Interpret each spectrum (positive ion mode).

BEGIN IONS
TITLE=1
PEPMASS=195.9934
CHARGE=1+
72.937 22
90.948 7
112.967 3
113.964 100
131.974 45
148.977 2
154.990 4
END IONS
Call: Likely inorganic or metal-containing ion. Estimated probability 0.80. Eluted at 841 s.

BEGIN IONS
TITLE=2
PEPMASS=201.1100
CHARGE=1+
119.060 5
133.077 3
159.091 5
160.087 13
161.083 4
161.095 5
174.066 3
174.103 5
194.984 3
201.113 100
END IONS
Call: Formula: undetermined. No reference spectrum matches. Eluted at 825 s.

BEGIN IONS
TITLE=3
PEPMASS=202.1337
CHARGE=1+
111.968 14
123.079 8 C6H9N3+•
160.087 7 C9H10N3+ loss of C3H6
161.082 6
161.107 10 C10H13N2+ loss of C2H3N
162.102 6 C9H12N3+ loss of C3H4
175.098 11
185.107 5 C12H13N2+ loss of NH3
186.103 9 C11H12N3+ loss of CH4
202.134 100 C12H16N3+ precursor
END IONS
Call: Tentative composition C12H16N3+. Estimated probability 0.83. Eluted at 828 s.

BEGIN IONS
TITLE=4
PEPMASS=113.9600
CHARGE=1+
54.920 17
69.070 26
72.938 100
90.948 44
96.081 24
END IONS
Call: Likely inorganic or metal-containing ion. Estimated probability 0.65. Eluted at 763 s.

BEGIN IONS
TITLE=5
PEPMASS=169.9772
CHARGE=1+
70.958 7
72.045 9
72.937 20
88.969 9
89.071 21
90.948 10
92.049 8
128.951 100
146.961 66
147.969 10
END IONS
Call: Likely inorganic or metal-containing ion. Estimated probability 0.80. Eluted at 792 s.

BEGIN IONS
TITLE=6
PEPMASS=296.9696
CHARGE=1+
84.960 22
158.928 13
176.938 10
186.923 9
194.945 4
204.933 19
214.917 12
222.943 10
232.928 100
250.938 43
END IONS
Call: Likely inorganic or metal-containing ion. Estimated probability 0.80. Eluted at 853 s.

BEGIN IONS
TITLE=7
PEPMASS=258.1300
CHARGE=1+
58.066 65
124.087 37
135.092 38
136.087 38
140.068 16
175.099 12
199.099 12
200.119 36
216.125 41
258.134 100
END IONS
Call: Formula: undetermined. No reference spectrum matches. Eluted at 831 s.

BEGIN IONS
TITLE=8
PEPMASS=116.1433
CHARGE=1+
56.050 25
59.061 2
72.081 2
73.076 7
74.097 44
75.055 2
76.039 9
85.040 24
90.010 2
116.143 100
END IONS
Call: Ion C7H18N+, likely [M+H]+ of C7H17N; structure open. Eluted at 826 s.

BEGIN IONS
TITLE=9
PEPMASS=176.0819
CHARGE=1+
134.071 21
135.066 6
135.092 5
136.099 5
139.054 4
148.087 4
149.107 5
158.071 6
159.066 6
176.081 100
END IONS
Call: Composition C9H10N3O+; not identified further. This scan alone may not settle the call. Eluted at 782 s.

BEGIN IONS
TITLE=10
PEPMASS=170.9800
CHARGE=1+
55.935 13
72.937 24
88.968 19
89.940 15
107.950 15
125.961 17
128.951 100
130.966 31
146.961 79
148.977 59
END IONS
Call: Likely inorganic or metal-containing ion. Estimated probability 0.80. Eluted at 863 s.

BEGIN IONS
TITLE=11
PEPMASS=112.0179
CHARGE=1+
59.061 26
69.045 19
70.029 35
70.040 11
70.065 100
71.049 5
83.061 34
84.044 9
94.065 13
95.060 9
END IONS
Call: Formula: undetermined. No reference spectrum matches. Eluted at 822 s.

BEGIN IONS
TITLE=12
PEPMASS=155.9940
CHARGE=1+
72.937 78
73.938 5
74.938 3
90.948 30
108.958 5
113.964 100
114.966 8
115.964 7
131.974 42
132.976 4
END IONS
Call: Likely inorganic or metal-containing ion. Estimated probability 0.80. Eluted at 857 s.

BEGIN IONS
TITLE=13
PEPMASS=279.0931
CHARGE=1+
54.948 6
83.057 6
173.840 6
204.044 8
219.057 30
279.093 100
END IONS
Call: Composition C18H16OP+; not identified further. This scan alone may not settle the call. Eluted at 665 s.

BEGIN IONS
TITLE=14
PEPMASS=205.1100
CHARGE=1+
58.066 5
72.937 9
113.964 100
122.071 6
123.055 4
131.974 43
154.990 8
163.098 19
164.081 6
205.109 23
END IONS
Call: Formula: undetermined. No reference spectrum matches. Eluted at 824 s.

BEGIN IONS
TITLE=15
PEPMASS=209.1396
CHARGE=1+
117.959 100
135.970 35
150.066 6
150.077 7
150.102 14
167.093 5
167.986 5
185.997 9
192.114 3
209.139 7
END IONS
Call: Composition C10H17N4O+; not identified further. Another ion of the same compound would help confirm this. Much of the strong signal is not assigned to this ion. Eluted at 836 s.

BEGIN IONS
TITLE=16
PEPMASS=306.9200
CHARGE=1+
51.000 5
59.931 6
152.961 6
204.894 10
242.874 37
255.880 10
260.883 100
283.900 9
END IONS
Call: Likely inorganic or metal-containing ion. Estimated probability 0.80. Eluted at 845 s.

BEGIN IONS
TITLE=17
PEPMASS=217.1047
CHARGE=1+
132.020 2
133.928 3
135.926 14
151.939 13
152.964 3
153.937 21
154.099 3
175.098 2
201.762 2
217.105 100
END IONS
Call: Likely inorganic or metal-containing ion. Estimated probability 0.80. Eluted at 850 s.

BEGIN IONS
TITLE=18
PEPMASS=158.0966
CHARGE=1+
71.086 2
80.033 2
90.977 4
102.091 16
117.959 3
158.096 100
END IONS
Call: Formula: undetermined. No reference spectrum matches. Eluted at 794 s.

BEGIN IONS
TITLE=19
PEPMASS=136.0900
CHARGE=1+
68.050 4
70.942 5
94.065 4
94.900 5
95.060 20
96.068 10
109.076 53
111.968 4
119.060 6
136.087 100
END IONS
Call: Formula: undetermined. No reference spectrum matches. Eluted at 838 s.

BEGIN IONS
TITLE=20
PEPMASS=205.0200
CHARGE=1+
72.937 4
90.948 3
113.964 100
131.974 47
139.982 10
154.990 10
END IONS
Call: Likely inorganic or metal-containing ion. Estimated probability 0.80. Eluted at 868 s.

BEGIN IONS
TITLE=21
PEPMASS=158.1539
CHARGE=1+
57.070 6 C4H9+
102.091 43 C5H12NO+ loss of C4H8
117.959 16
135.970 4
158.154 100 C9H20NO+ precursor
END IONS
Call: Ion C9H20NO+, likely [M+H]+ of C9H19NO; structure open. Estimated probability 0.90. Eluted at 691 s.
Candidates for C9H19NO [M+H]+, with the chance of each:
- N,N-dibutylformamide, CCCCN(C=O)CCCC, p=0.42
- N-tert-butyl-2,2-dimethylpropanamide, CC(C)(C)NC(=O)C(C)(C)C, p=0.06
- other, p=0.52

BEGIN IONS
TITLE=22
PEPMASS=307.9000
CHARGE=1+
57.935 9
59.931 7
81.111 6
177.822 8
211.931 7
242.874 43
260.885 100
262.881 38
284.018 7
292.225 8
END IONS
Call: Likely inorganic or metal-containing ion. Estimated probability 0.80. Eluted at 843 s.

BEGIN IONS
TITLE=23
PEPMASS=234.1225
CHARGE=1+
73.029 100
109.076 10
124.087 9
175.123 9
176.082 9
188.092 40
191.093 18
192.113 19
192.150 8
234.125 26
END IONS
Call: Neutral losses: C2H2O to 192.113. Formula: undetermined. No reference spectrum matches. Eluted at 827 s.

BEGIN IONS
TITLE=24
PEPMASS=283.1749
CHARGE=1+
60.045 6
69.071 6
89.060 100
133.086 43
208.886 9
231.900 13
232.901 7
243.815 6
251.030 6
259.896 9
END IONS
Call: Candidate ion formulas, none certain: C12H27O7+ (49% of fragment height). Top candidate: [M+H]+ of C12H26O7. Under C12H27O7+: assigned ions: 133.086 C6H13O3+, 89.060 C4H9O2+, 69.071 C5H9+. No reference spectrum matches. Eluted at 824 s.

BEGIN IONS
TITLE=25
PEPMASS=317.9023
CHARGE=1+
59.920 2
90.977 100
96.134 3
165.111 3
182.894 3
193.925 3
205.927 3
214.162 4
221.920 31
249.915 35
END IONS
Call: Likely inorganic or metal-containing ion. Estimated probability 0.80. Eluted at 828 s.

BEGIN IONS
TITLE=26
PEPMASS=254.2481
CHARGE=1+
57.070 11 C4H9+
60.045 27 C2H6NO+
69.070 35 C5H9+
83.086 25 C6H11+
97.101 10 C7H13+
111.117 11 C8H15+
125.133 8 C9H17+
173.081 7
212.237 52 C14H30N+ loss of C2H2O
254.247 100 C16H32NO+ precursor
END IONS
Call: Ion C16H32NO+, likely [M+H]+ of C16H31NO; structure open. Estimated probability 0.79. Eluted at 825 s.

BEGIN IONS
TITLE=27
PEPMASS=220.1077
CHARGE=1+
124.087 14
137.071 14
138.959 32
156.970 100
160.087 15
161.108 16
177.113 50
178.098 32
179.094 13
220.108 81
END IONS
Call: Neutral losses: C2H2O to 178.098, C2H4O2 to 160.087. Formula: undetermined. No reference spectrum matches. Eluted at 825 s.

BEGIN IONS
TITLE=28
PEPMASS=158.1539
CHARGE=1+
54.920 3
55.922 4
57.070 7 C4H9+
102.091 31 C5H12NO+ loss of C4H8
117.959 18
135.970 4
141.827 5
158.154 100 C9H20NO+ precursor
END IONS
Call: Ion C9H20NO+, likely [M+H]+ of C9H19NO; structure open. Estimated probability 0.80. Eluted at 728 s.
Candidates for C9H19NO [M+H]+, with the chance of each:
- N-(2-methylpropyl)pentanamide, CCCCC(=O)NCC(C)C, p=0.04
- 3-methyl-N-(2-methylpropyl)butanamide, CC(C)CNC(=O)CC(C)C, p=0.03
- N,N-dibutylformamide, CCCCN(C=O)CCCC, p=0.03
- other, p=0.90

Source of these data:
MS platform: Q Exactive
Run type: blank
Method: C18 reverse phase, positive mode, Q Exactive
Project: ONR Primary - Stool
Repository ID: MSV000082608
